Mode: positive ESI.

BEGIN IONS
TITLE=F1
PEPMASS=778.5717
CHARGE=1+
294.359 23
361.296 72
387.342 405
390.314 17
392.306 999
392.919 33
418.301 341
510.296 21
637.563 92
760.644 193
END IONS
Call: Ion formula C45H81NO7P+; adduct and structure open. Class: Glycerophospholipids. This scan alone may not settle the call. It comes off at 1310 s.

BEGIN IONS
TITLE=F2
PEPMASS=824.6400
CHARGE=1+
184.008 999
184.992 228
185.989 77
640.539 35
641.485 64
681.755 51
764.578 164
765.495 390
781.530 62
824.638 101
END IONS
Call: Tentative composition C48H89NO7P+. What was isolated is the M+2 isotope of that ion. It comes off at 1301 s.

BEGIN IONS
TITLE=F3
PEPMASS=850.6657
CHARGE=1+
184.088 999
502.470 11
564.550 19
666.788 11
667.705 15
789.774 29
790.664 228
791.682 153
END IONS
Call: Likely the lipid PC O-42:5 (C50H92NO7P, [M+H]+). This scan alone may not settle the call. It comes off at 1379 s.

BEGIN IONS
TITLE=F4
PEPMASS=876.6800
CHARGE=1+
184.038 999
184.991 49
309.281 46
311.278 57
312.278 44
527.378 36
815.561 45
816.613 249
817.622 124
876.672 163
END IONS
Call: Likely the lipid PC O-44:6 (C52H94NO7P, [M+H]+). This scan alone may not settle the call. It comes off at 1374 s.
Peak assignments: 184.038 = C4H11NO5P+; 876.672 = C52H95NO7P+ (precursor)

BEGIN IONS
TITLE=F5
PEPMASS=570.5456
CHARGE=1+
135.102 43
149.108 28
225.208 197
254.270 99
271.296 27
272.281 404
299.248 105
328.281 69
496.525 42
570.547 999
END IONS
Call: Tentative composition C35H72NO4+. This scan alone may not settle the call. It comes off at 1354 s.

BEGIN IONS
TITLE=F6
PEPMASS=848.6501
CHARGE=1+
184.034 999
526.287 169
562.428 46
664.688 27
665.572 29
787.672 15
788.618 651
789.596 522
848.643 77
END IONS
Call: Tentative composition C50H91NO7P+. This scan alone may not settle the call. Much of the strong signal is not assigned to this ion. It comes off at 1359 s.

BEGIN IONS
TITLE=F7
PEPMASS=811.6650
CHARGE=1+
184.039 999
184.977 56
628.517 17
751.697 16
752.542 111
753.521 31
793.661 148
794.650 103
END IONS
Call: Tentative composition C45H93N2NaO6P+. This scan alone may not settle the call. It comes off at 1324 s.

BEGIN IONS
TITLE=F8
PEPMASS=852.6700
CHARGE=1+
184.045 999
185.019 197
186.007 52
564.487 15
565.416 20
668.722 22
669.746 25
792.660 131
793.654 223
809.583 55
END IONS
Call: Tentative composition C50H93NO7P+. What was isolated is the M+2 isotope of that ion. It comes off at 1371 s.

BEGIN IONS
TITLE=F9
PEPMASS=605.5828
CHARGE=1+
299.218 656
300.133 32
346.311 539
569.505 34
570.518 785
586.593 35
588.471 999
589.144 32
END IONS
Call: Likely inorganic or metal-containing ion. This scan alone may not settle the call. It comes off at 1356 s.

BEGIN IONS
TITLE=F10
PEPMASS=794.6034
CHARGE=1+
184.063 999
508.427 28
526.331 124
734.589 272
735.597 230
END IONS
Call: Tentative composition C46H85NO7P+. This scan alone may not settle the call. Much of the strong signal is not assigned to this ion. It comes off at 1289 s.

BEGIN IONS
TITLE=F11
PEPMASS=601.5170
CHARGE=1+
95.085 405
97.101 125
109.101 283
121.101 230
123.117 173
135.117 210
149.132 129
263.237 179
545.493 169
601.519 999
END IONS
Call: Tentative composition C39H69O4+. It comes off at 1343 s.
Peak assignments: 95.085 = C7H11+; 97.101 = C7H13+; 109.101 = C8H13+; 121.101 = C9H13+; 123.117 = C9H15+; 135.117 = C10H15+; 149.132 = C11H17+; 263.237 = C18H31O+; 545.493 = C36H65O3+ (loss of C3H4O); 601.519 = C39H69O4+ (precursor)

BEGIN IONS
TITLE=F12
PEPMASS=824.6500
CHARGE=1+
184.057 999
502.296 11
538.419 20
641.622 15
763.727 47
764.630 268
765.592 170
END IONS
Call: Tentative composition C48H91NO7P+. This scan alone may not settle the call. It comes off at 1371 s.

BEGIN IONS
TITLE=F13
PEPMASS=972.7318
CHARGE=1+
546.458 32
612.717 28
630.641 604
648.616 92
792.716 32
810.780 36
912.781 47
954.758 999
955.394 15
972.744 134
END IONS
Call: Tentative composition C54H102NO13+. This scan alone may not settle the call. Much of the strong signal is not assigned to this ion. It comes off at 1376 s.

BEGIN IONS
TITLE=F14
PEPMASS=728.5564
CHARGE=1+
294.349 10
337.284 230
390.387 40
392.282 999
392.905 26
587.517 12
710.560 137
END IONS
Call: Ion formula C41H79NO7P+; adduct and structure open. Class: Glycerophospholipids. This scan alone may not settle the call. It comes off at 1319 s.

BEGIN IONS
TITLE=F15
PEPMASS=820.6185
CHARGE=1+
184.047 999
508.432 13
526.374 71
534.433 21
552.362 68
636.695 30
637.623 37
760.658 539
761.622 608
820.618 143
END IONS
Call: Tentative composition C48H87NO7P+. Much of the strong signal is not assigned to this ion. It comes off at 1287 s.

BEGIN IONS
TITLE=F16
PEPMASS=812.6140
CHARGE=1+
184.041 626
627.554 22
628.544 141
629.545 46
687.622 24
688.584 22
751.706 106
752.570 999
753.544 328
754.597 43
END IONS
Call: Likely formula C46H86NO8P ([M+H]+, ion C46H87NO8P+). Class: Glycerophospholipids. This scan alone may not settle the call. It comes off at 1311 s.
Peak assignments: 752.570 = C44H81O7P+•; 753.544 = C43H78O8P+ (loss of C3H9N)

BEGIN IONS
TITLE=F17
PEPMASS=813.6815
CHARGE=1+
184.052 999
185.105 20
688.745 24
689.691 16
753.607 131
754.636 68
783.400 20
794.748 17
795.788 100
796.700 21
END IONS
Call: Tentative composition C47H94N2O6P+. It comes off at 1363 s.

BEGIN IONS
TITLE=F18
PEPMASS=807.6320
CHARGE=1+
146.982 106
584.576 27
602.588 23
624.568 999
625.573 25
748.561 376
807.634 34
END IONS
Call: Tentatively the lipid SM 40:2;O2 (C45H89N2O6P, [M+Na]+). It comes off at 1334 s.
Peak assignments: 146.982 = C2H5NaO4P+; 748.561 = C42H80NNaO6P+ (loss of C3H9N); 807.634 = C45H89N2NaO6P+ (precursor)

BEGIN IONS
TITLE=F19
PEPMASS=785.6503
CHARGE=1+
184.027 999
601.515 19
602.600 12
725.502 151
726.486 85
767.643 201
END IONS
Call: Tentative composition C45H90N2O6P+. It comes off at 1313 s.

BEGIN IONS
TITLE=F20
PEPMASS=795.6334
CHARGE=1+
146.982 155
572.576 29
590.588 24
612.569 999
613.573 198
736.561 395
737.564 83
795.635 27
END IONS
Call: Likely formula C44H89N2O6P ([M+Na]+, ion C44H89N2NaO6P+). Class: Sphingolipids. It comes off at 1359 s.
Peak assignments: 146.982 = C2H5NaO4P+; 736.561 = C41H80NNaO6P+ (loss of C3H9N); 795.635 = C44H89N2NaO6P+ (precursor)

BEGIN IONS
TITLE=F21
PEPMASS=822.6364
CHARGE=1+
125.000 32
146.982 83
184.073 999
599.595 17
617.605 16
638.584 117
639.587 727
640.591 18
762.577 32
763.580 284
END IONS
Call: Tentatively the lipid PC O-40:5 (C48H88NO7P, [M+H]+). It comes off at 1364 s.
Peak assignments: 184.073 = C5H15NO4P+; 638.584 = C43H76NO2+ (loss of C5H13O5P); 639.587 = C47H75+ (loss of CH14NO7P)

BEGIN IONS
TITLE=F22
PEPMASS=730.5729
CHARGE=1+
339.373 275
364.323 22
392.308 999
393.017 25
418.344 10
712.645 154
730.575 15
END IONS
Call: Ion formula C41H81NO7P+; adduct and structure open. Class: Glycerophospholipids. This scan alone may not settle the call. It comes off at 1373 s.

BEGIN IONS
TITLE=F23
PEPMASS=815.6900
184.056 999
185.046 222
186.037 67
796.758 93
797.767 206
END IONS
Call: Tentative composition C47H94N2O6P+. What was isolated is the M+2 isotope of that ion. It comes off at 1384 s.

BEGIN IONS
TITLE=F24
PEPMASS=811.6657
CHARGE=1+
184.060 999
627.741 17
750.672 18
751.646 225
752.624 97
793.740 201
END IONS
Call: Ion formula C47H92N2O6P+; adduct and structure open. This scan alone may not settle the call. It comes off at 1347 s.

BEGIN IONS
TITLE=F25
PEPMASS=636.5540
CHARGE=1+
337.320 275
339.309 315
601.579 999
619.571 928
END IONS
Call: Tentative composition C39H74NO5+. This scan alone may not settle the call. Much of the strong signal is not assigned to this ion. It comes off at 1343 s.

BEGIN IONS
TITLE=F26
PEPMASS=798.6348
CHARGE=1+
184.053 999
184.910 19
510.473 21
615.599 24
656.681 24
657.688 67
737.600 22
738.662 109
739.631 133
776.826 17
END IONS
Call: Tentative composition C46H89NO7P+. This scan alone may not settle the call. It comes off at 1342 s.

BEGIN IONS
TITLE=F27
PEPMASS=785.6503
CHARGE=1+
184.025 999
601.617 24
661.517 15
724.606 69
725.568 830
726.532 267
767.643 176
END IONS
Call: Tentative composition C45H90N2O6P+. This scan alone may not settle the call. It comes off at 1348 s.

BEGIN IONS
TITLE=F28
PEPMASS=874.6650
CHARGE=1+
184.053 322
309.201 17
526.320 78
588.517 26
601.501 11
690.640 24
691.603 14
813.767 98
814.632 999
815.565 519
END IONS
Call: Tentative composition C52H93NO7P+. This scan alone may not settle the call. Much of the strong signal is not assigned to this ion. It comes off at 1369 s.

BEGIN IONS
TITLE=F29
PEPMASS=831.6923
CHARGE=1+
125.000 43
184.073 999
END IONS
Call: Likely formula C47H95N2O7P ([M+H]+, ion C47H96N2O7P+). It comes off at 1349 s.
Peak assignments: 125.000 = C2H6O4P+; 184.073 = C5H15NO4P+

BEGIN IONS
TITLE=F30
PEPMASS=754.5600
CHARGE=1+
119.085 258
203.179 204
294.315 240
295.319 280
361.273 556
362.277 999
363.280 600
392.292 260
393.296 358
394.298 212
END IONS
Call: Small ions: 119.085 C9H11+. It comes off at 1306 s.

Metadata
MS platform: LTQ Velos ETD
Study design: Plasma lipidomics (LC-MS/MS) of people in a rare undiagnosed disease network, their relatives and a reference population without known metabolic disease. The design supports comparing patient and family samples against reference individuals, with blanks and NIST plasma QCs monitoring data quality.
Run type: pooled QC
Method: LC-MS/MS lipidomics positive mode
Project: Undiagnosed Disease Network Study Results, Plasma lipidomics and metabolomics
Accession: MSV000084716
